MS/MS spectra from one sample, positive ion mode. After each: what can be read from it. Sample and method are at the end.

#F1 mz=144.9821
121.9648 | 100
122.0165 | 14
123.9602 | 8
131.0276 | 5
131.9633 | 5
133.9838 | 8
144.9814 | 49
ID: Best ion formula, uncertain: C2H7ClO3P+. A better scan would help confirm this. Some main peaks are unassigned, so the spectrum may be mixed. RT 9.9 min.

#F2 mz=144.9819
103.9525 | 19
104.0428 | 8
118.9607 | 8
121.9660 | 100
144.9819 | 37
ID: Likely inorganic or metal-containing ion. Confidence 0.80. RT 10.0 min.

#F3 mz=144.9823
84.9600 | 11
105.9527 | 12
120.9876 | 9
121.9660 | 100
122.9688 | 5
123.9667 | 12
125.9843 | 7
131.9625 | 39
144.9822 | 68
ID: Likely inorganic or metal-containing ion. Confidence 0.80. RT 10.0 min.

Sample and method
Source: Citrus medica
Mass spectrometer: maXis 4G
Strain: Citron
Material: leaf
Extract: ethanol
Dataset: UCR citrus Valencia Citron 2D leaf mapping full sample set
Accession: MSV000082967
